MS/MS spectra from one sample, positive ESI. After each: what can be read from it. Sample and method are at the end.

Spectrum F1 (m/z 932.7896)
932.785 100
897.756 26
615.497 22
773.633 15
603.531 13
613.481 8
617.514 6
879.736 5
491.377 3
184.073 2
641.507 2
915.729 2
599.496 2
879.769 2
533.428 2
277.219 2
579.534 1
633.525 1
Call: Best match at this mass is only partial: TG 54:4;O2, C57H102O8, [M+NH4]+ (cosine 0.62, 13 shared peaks). Losses from the precursor: H2O + NH3 to 897.756. Retention time: 8.8 min.

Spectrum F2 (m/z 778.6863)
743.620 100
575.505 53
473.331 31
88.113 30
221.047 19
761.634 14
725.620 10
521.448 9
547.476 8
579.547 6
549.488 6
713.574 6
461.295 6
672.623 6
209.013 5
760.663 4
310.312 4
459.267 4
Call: Ion formula probably C48H92NO6+. This scan alone may not settle the call. Retention time: 8.9 min.

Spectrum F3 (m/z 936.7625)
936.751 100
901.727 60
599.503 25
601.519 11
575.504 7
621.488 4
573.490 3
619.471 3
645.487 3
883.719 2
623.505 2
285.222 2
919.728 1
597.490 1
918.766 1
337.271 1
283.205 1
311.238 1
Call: Ion formula probably C59H102NO7+. Retention time: 8.9 min.

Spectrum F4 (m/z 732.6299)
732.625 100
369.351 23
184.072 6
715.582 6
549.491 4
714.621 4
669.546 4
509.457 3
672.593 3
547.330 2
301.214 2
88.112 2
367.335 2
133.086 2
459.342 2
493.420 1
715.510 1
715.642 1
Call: Losses from the precursor: H2O to 714.621. Fragments with one fitting formula: 88.112 C5H14N+. Retention time: 9.0 min.

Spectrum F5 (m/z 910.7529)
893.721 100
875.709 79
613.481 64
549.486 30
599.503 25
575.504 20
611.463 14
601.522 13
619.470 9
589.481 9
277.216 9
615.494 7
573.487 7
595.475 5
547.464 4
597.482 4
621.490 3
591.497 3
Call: Likely formula C57H96O7 ([M+NH4]+, ion C57H100NO7+). Likely class: Glycerolipids. Estimated probability 0.95. Retention time: 9.0 min.

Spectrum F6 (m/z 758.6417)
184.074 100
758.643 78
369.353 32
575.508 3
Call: Main product ions: 369.353 C27H45+, 184.074 C5H15NO4P+. Probably PE O-39:0, C44H90NO7P, as [M+H-H2O]+. Estimated probability 0.74. Retention time: 9.1 min.

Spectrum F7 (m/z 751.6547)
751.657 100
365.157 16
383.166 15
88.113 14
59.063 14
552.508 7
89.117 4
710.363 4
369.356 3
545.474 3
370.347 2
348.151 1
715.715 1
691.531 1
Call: Ion formula probably C45H87N2O6+. This ion alone may not settle the call. Retention time: 9.2 min.

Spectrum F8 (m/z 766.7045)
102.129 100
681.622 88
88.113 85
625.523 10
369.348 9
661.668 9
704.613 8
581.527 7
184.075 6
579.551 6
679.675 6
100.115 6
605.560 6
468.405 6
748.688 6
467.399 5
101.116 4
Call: Fragments with one fitting formula: 102.129 C6H16N+, 88.113 C5H14N+. Retention time: 9.3 min.

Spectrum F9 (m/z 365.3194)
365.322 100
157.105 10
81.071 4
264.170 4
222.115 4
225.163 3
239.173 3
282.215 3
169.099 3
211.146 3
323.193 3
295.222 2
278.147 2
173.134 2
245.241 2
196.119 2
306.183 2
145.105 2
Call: Fragments with one fitting formula: 173.134 C13H17+, 81.071 C6H9+. Retention time: 9.5 min.

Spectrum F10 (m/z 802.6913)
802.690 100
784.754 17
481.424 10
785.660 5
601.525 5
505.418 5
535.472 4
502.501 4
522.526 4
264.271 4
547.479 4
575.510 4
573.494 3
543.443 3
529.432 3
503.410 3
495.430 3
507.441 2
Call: Ion formula probably C50H92NO6+. Estimated probability 0.82. Retention time: 9.6 min.

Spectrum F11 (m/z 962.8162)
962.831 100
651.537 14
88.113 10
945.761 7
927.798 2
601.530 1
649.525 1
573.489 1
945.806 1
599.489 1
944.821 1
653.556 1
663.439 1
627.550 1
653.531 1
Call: Ion formula probably C62H108NO6+. Estimated probability 0.57. Retention time: 9.7 min.

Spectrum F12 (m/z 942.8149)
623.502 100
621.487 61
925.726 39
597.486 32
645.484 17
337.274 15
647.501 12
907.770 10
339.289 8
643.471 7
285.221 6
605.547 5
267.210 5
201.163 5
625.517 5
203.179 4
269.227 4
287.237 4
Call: Ion formula probably C57H109NNaO7+. This ion alone may not settle the call. Retention time: 9.7 min.

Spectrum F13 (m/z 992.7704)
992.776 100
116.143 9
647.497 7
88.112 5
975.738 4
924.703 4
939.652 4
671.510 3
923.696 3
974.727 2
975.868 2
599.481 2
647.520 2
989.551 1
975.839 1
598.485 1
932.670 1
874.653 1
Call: Fragments: 647.520 C47H67O+, 599.481 C42H63O2+, 598.485 C38H64NO4+. Ion formula probably C65H102NO6+. Likely class: Glycerolipids. Estimated probability 0.85. Retention time: 9.8 min.

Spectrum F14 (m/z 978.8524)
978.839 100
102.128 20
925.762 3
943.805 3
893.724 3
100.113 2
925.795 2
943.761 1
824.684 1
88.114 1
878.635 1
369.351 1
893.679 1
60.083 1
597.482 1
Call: Fragments with one fitting formula: 102.128 C6H16N+, 100.113 C6H14N+. Retention time: 9.9 min.

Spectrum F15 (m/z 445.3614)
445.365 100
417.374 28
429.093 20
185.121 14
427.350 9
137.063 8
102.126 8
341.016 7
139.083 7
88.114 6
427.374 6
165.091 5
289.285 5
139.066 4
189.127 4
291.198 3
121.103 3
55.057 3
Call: Losses from the precursor: H2O to 427.350. Retention time: 10.0 min.

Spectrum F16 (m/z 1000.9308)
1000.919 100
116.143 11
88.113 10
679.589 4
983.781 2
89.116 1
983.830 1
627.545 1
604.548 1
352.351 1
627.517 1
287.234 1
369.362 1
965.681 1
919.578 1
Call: Fragments with one fitting formula: 116.143 C7H18N+, 88.113 C5H14N+. Retention time: 10.6 min.

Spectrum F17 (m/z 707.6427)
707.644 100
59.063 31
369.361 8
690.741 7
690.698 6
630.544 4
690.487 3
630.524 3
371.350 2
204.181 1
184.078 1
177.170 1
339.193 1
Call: Ion formula probably C47H83N2O2+. This ion alone may not settle the call. Retention time: 10.7 min.

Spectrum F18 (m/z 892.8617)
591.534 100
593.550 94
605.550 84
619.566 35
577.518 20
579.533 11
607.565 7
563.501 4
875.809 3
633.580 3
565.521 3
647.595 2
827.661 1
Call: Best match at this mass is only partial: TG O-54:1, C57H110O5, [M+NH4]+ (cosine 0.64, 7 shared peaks). Retention time: 10.9 min.

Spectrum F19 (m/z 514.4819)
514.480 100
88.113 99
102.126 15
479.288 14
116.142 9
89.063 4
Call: Tentative formulas, best first: C31H64NO4+ (44% of fragment height). Fragments with one fitting formula: 88.113 C5H14N+. Retention time: 11.0 min.

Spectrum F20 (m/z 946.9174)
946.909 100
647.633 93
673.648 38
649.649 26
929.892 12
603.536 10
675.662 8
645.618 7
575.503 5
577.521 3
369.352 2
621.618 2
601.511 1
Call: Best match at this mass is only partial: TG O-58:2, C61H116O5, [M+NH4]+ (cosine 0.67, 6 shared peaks). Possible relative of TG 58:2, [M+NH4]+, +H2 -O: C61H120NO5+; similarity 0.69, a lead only. Losses from the precursor: NH3 to 929.892. Retention time: 11.7 min.

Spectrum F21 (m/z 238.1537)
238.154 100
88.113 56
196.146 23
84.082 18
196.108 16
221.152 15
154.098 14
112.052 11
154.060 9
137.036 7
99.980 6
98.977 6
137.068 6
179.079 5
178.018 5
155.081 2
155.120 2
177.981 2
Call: Tentative formulas, best first: C12H20N3O2+ (64% of fragment height). Losses from the precursor: C3H6 to 196.108. Fragments with one fitting formula: 88.113 C5H14N+, 84.082 C5H10N+. Commonly read as 84.082 (lysine or pipecolate immonium), though other structures fit. Retention time: 12.3 min.

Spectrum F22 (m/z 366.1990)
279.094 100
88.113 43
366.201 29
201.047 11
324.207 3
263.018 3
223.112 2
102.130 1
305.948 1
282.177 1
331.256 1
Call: Tentative formulas, best first: C22H28N3S+ (74% of fragment height). Top candidate: [M+H]+ of C22H27N3S. Assuming C22H28N3S+: fragments: 279.094 C17H15N2S+, 88.113 C5H14N+. Retention time: 13.5 min.

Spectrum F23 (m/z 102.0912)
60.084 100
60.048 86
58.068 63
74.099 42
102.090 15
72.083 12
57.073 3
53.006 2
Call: Ion formula probably C5H12NO+. Retention time: 14.0 min.

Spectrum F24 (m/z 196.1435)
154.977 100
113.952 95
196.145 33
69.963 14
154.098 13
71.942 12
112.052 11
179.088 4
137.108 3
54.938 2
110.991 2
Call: Ion formula probably C10H18N3O+. This ion alone may not settle the call. Much of the strong signal is not assigned to this ion. Retention time: 14.1 min.

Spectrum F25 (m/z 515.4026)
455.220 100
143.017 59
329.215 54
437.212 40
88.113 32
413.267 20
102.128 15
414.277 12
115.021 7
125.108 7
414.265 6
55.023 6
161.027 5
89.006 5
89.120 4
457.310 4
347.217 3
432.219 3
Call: Fragments with one fitting formula: 125.108 C7H13N2+, 102.128 C6H16N+, 88.113 C5H14N+. Retention time: 14.2 min.

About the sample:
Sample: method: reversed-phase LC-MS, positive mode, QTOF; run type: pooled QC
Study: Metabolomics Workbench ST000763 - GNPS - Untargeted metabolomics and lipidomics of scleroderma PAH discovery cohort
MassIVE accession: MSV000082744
